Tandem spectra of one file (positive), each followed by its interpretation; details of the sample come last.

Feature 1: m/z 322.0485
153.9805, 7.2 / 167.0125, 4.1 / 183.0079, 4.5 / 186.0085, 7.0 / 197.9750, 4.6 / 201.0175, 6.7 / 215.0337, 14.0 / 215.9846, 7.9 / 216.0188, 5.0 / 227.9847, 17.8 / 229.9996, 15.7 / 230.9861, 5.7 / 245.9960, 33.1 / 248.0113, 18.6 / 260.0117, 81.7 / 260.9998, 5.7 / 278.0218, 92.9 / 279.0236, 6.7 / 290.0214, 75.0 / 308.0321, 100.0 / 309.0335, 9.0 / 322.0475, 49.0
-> Neutral losses: CH4O to 290.0214. Ranked ion formulas (unconfirmed): C13H12N3O5S+ 0.62. If right, neutral C13H11N3O5S, [M+H]+. Assuming C13H12N3O5S+: assigned ions: 308.0321 C12H10N3O5S+, 290.0214 C12H8N3O4S+, 278.0218 C11H8N3O4S+, 260.0117 C11H6N3O3S+, 248.0113 C10H6N3O3S+, 215.0337 C12H7O4+, 153.9805 C2H4NO5S+. It comes off at 715 s.

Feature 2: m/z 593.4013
139.0839, 4.8 / 177.0541, 8.1 / 185.0792, 4.5 / 193.0467, 7.7 [C8H10NaO4+] / 195.0639, 17.5 / 196.0717, 6.4 / 211.0586, 4.9 / 213.0760, 38.1 / 269.1365, 6.8 / 367.1343, 8.3 [C16H24NaO8+] / 421.2519, 12.3 [C22H38NaO6+] / 422.2551, 5.8 / 477.3140, 5.8 [C26H46NaO6+] / 479.2603, 13.7 [C24H40NaO8+] / 481.2722, 20.1 [C24H42NaO8+] / 482.2728, 6.0 / 531.3623, 7.6 / 533.3818, 22.1 [C30H54NaO6+] / 533.4575, 5.2 / 534.3845, 20.0 / 591.3872, 53.8 / 593.3990, 100.0 [precursor]
-> Ion formula C32H58NaO8+; adduct and structure open. Class: Carboxylic acids and derivatives. Confidence 0.93. It comes off at 589 s.

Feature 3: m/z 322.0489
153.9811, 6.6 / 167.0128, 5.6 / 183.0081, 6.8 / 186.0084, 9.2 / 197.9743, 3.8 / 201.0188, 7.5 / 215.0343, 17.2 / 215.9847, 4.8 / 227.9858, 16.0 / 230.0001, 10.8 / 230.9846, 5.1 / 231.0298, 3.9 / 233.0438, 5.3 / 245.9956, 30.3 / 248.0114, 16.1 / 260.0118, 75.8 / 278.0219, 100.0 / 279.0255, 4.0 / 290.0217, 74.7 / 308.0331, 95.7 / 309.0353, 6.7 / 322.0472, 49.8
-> Neutral losses: CH4O to 290.0217. Ranked ion formulas (unconfirmed): C13H12N3O5S+ 0.53. If right, neutral C13H11N3O5S, [M+H]+. Assuming C13H12N3O5S+: fragments: 308.0331 C12H10N3O5S+, 290.0217 C12H8N3O4S+, 278.0219 C11H8N3O4S+, 260.0118 C11H6N3O3S+, 248.0114 C10H6N3O3S+, 233.0438 C12H9O5+, 215.0343 C12H7O4+, 153.9811 C2H4NO5S+. It comes off at 683 s.

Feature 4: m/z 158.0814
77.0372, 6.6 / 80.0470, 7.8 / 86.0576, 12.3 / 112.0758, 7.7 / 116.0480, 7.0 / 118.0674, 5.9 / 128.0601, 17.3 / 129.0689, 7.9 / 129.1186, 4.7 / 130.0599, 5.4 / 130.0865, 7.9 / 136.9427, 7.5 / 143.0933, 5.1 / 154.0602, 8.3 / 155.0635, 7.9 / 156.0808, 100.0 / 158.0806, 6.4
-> Ion formula C7H12NO3+; adduct and structure open. This scan alone may not settle the call. Some main peaks are unassigned, so the spectrum may be mixed. It comes off at 709 s.

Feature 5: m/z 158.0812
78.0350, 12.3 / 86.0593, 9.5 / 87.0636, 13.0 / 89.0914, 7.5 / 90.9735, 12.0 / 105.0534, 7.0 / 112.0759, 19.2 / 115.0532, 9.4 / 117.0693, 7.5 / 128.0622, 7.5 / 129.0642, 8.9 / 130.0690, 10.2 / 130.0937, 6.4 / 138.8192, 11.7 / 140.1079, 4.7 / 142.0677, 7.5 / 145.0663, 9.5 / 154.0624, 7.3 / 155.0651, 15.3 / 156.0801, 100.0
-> Ion formula C7H12NO3+; adduct and structure open. Some main peaks are unassigned, so the spectrum may be mixed. It comes off at 678 s.

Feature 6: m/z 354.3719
87.0412, 6.1 / 95.0850, 5.2 [C7H11+] / 102.0908, 5.3 [C5H12NO+] / 116.1032, 5.3 / 141.0152, 4.8 / 148.9824, 5.7 / 163.1513, 5.3 / 172.1015, 5.9 / 172.1694, 4.7 [C10H22NO+] / 173.1018, 5.1 / 179.1745, 5.7 / 184.8895, 11.5 / 190.1347, 5.2 / 196.1652, 4.7 / 207.1477, 5.5 / 211.1233, 5.2 / 212.2309, 5.1 / 230.8064, 4.8 / 243.0503, 4.8 / 284.2925, 51.0 [C18H38NO+] / 311.1863, 5.0 / 354.3712, 100.0 [precursor]
-> [M+H]+ of C23H47NO; a weak lead is amylamine-C18:0, CCCCCCCCCCCCCCCCCC(=O)NCCCCC or something close to it. Confidence 0.58. It comes off at 596 s.

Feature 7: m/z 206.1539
70.9861, 3.3 / 76.9725, 3.7 / 77.0416, 8.4 / 79.0539, 3.6 / 80.0600, 2.9 / 91.0571, 3.1 / 100.8742, 2.6 / 101.0579, 2.8 / 103.0533, 21.9 [C8H7+] / 105.0692, 100.0 [C8H9+] / 106.0723, 20.4 / 112.0758, 4.4 [C6H10NO+] / 122.0969, 2.6 / 126.0870, 3.3 / 131.0886, 2.7 / 135.0809, 2.6 / 141.1002, 3.9 / 146.0567, 2.7 / 149.0289, 3.3 / 149.0896, 2.9 / 162.1018, 3.9 / 163.0777, 4.0
-> Ion formula C13H20NO+; adduct and structure open. This scan alone may not settle the call. Confidence 0.98. It comes off at 611 s.

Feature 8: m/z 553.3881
263.1963, 7.7 [C15H28NaO2+] / 312.1745, 2.0 / 313.1806, 100.0 / 314.1839, 21.8 / 315.1772, 6.5 / 553.3895, 44.7 [precursor]
-> Likely formula C30H58O5S ([M+Na]+, ion C30H58NaO5S+). Confidence 0.71. It comes off at 623 s.
Possible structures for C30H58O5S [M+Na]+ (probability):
- Didodecyl 3,3'-sulphinylbispropionate, CCCCCCCCCCCCOC(=O)CC[S+]([O-])CCC(=O)OCCCCCCCCCCCC, p=0.37
- other, p=0.63

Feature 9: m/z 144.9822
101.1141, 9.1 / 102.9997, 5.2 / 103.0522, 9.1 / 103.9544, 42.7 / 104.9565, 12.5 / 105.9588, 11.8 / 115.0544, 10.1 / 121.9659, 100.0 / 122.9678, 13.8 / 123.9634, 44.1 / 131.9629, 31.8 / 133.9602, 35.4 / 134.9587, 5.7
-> Likely inorganic or metal-containing ion. Confidence 0.80. It comes off at 659 s.

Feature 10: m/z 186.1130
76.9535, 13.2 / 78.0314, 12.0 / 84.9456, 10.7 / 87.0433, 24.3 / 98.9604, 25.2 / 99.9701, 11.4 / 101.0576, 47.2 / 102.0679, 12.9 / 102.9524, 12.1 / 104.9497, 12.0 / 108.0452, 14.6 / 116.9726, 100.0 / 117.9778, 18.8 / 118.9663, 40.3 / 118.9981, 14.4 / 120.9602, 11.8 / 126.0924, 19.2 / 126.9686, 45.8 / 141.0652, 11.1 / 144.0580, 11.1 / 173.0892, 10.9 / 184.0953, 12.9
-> Best ion formula, uncertain: C9H16NO3+. Some main peaks are unassigned, so the spectrum may be mixed. It comes off at 670 s.

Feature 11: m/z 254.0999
55.0575, 8.2 / 74.0191, 10.4 / 85.0279, 10.9 / 87.0428, 100.0 [C4H7O2+] / 88.0465, 8.3 / 101.0575, 13.0 / 106.0740, 12.0 / 112.1369, 11.7 / 120.0772, 9.5 [C6H11NNa+] / 126.9770, 10.4 / 134.0710, 9.9 / 140.9870, 9.3 / 158.0802, 9.1 / 167.1441, 9.8 / 170.1051, 8.3 / 172.0963, 50.8 / 184.9816, 8.7 / 196.0568, 8.3 [C7H11NNaO4+] / 207.1736, 9.6 / 214.1205, 10.9 / 228.1266, 8.8 / 252.1837, 8.3
-> Best ion formula, uncertain: C10H17NNaO5+. Confidence 0.58. It comes off at 621 s.
Possible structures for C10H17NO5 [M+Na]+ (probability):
- 2-[acetyl(2-acetyloxyethyl)amino]ethyl acetate, CC(=O)OCCN(CCOC(C)=O)C(C)=O, p=0.38
- other, p=0.62

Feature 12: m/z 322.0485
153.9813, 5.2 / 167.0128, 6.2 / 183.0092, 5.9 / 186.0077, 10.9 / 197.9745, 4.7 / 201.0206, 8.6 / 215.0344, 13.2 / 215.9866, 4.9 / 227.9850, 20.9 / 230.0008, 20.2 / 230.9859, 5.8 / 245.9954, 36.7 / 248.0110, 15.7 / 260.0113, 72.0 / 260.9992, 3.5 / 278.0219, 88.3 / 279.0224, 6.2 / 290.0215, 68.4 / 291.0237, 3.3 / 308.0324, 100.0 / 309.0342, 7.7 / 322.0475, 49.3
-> Neutral losses: CH4O to 290.0215. Ranked ion formulas (unconfirmed): C13H12N3O5S+ 0.60. If right, neutral C13H11N3O5S, [M+H]+. Assuming C13H12N3O5S+: peaks explained: 308.0324 C12H10N3O5S+, 290.0215 C12H8N3O4S+, 278.0219 C11H8N3O4S+, 260.0113 C11H6N3O3S+, 248.0110 C10H6N3O3S+, 215.0344 C12H7O4+, 153.9813 C2H4NO5S+. It comes off at 617 s.

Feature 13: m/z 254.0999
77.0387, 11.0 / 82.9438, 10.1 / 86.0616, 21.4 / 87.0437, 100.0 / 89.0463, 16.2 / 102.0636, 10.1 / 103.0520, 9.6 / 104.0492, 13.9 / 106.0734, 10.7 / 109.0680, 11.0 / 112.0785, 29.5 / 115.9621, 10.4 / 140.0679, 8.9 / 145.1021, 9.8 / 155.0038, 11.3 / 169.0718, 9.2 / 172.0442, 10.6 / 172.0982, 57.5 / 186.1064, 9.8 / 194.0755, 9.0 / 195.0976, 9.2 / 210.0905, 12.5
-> Small ions: 87.0437 C4H7O2+, 86.0616 C4H8NO+. Ranked ion formulas (unconfirmed): C12H16NO5+ 0.13. It comes off at 593 s.

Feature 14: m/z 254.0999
46.9941, 6.2 / 50.9709, 10.4 / 86.9635, 8.0 / 87.0434, 100.0 [C4H7O2+] / 101.0560, 15.7 / 106.0665, 8.0 [C7H8N+] / 112.0739, 12.3 / 113.0842, 5.2 / 116.0544, 9.3 / 146.8965, 7.4 / 151.1136, 7.4 / 155.0783, 5.7 / 155.9484, 7.9 / 172.0969, 60.9 [C8H14NO3+] / 173.0951, 17.1 / 183.0833, 7.3 / 186.1109, 7.4 / 195.0896, 5.7 / 196.1129, 9.7 / 214.1527, 8.1 / 225.1225, 7.6 / 242.1683, 7.2
-> Tentatively 2-[acetyl(2-acetyloxyethyl)amino]ethyl acetate, CC(=O)OCCN(CCOC(C)=O)C(C)=O (C10H17NO5, [M+Na]+). This scan alone may not settle the call. Confidence 0.59. It comes off at 656 s.
Possible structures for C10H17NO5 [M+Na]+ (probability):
- 2-[acetyl(2-acetyloxyethyl)amino]ethyl acetate, CC(=O)OCCN(CCOC(C)=O)C(C)=O, p=0.59
- other, p=0.41

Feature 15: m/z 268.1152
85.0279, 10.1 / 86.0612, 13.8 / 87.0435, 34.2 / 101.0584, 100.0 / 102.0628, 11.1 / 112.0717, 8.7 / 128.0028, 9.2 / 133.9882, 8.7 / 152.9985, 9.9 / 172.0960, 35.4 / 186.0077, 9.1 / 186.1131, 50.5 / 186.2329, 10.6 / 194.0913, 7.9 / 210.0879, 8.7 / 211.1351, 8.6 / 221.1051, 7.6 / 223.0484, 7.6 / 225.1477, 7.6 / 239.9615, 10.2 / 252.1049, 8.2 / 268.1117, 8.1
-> Small ions: 87.0435 C4H7O2+, 86.0612 C4H8NO+. Ranked ion formulas (unconfirmed): C13H18NO5+ 0.24. It comes off at 703 s.

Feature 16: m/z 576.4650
83.0869, 7.7 [C6H11+] / 99.1170, 7.5 [C7H15+] / 104.9995, 100.0 [C3H5O2S+] / 105.0879, 7.9 / 106.0004, 20.8 / 106.9926, 11.5 / 111.1161, 12.6 [C8H15+] / 127.1483, 14.9 [C9H19+] / 177.0178, 20.8 / 195.0393, 7.5 / 273.1874, 21.8 / 283.1569, 8.5 / 291.1996, 8.5 [C15H31O3S+] / 312.0248, 9.8 / 336.1846, 8.5 [C15H30NO5S+] / 345.2102, 27.5 / 346.2063, 7.6 / 347.2025, 9.2 / 531.4058, 14.4 [C30H59O5S+] / 531.4821, 10.3 / 532.4011, 18.2 [C29H58NO5S+] / 574.4119, 11.7
-> Best ion formula, uncertain: C32H66NO5S+. Confidence 0.84. It comes off at 626 s.

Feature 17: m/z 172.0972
86.0576, 8.9 / 87.0441, 100.0 [C4H7O2+] / 88.0476, 10.1 / 100.0813, 8.6 / 100.1191, 8.9 / 112.0764, 20.5 [C6H10NO+] / 119.9083, 6.6 / 126.0917, 6.3 [C7H12NO+] / 130.0894, 6.2 / 144.0794, 4.6 / 144.0984, 7.5
-> Best ion formula, uncertain: C8H14NO3+. This scan alone may not settle the call. Confidence 0.88. It comes off at 675 s.

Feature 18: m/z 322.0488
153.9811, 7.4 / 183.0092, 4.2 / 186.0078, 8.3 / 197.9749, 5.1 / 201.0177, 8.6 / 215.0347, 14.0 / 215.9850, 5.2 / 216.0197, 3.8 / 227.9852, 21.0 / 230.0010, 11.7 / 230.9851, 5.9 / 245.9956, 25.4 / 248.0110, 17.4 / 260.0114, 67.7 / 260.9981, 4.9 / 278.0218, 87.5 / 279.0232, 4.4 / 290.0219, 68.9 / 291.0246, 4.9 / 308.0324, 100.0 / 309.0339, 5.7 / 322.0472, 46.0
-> Neutral losses: CH4O to 290.0219. Ranked ion formulas (unconfirmed): C13H12N3O5S+ 0.64. If right, neutral C13H11N3O5S, [M+H]+. Assuming C13H12N3O5S+: fragment formulas: 308.0324 C12H10N3O5S+, 290.0219 C12H8N3O4S+, 278.0218 C11H8N3O4S+, 260.0114 C11H6N3O3S+, 248.0110 C10H6N3O3S+, 215.0347 C12H7O4+, 153.9811 C2H4NO5S+. It comes off at 651 s.

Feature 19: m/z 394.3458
134.0963, 15.8 [C9H12N+] / 135.1008, 1.6 / 322.2515, 2.3 [C23H32N+] / 323.2594, 2.9 / 324.2629, 0.5 / 394.3470, 100.0 [precursor]
-> [M+H]+ of C28H43N, probably DODPA, CC(C)(C)CC(C)(C)c1ccc(Nc2ccc(C(C)(C)CC(C)(C)C)cc2)cc1. Class: Benzene and substituted derivatives. Confidence 0.71. It comes off at 608 s.
Possible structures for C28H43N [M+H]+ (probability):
- DODPA, CC(C)(C)CC(C)(C)c1ccc(Nc2ccc(C(C)(C)CC(C)(C)C)cc2)cc1, p=0.71
- CCCCCC(C)(C)c1ccc(Nc2ccc(C(C)(C)CCCCC)cc2)cc1, p=0.12
- CCC(C)(C)C(C)(C)c1ccc(Nc2ccc(C(C)(C)C(C)(C)CC)cc2)cc1, p=0.04
- other, p=0.13

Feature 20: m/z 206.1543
72.9965, 3.8 / 80.0547, 6.7 / 84.9088, 7.4 / 98.9647, 4.8 / 103.0076, 8.0 / 103.0542, 27.7 [C8H7+] / 105.0695, 100.0 [C8H9+] / 106.0708, 12.2 / 122.0969, 5.6 [C8H12N+] / 123.0432, 4.2 / 132.0508, 4.1 / 146.0591, 7.4 / 147.0771, 6.2 / 148.1107, 4.4 [C10H14N+] / 150.1059, 6.9 / 164.0641, 4.9 / 172.1016, 6.7 / 189.0973, 5.8 / 194.0966, 6.8 / 204.1234, 4.7
-> Best ion formula, uncertain: C13H20NO+. This scan alone may not settle the call. Confidence 0.82. It comes off at 643 s.

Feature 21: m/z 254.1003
83.0308, 7.4 / 86.0575, 6.9 / 87.0443, 100.0 [C4H7O2+] / 101.0580, 11.2 [C5H9O2+] / 112.0780, 11.0 / 113.0799, 10.0 / 115.9772, 10.0 / 116.9726, 6.1 / 118.0673, 7.6 / 158.0739, 6.7 / 169.9726, 9.3 / 172.0968, 51.1 [C8H14NO3+] / 173.0969, 6.1 / 174.1024, 8.6 / 176.9440, 9.2 / 186.0077, 7.2 / 186.1115, 12.2 / 193.0901, 6.2 / 194.0834, 6.7 [C10H12NO3+] / 195.1089, 6.9 / 211.1408, 7.4 / 214.1176, 7.1
-> Tentatively 2-[acetyl(2-acetyloxyethyl)amino]ethyl acetate, CC(=O)OCCN(CCOC(C)=O)C(C)=O (C10H17NO5, [M+Na]+). This scan alone may not settle the call. Confidence 0.59. It comes off at 702 s.
Possible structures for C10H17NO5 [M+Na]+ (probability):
- 2-[acetyl(2-acetyloxyethyl)amino]ethyl acetate, CC(=O)OCCN(CCOC(C)=O)C(C)=O, p=0.59
- other, p=0.41

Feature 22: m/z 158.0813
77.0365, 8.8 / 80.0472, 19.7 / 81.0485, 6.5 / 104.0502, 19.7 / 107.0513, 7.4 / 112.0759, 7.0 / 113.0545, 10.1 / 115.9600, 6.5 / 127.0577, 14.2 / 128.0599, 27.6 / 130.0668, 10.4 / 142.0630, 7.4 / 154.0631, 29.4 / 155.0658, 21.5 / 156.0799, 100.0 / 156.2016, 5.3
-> Best ion formula, uncertain: C7H12NO3+. This scan alone may not settle the call. Some main peaks are unassigned, so the spectrum may be mixed. It comes off at 645 s.

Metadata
Source given for the study: environmental samples
Acquired on: maXis
Study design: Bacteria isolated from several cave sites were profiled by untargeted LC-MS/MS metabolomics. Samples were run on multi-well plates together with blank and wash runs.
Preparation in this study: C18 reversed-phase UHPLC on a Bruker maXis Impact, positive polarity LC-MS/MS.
Setting: cave
Material: bacterial isolate
Data set: Cave Bacteria Metabolic Profiling
Accession: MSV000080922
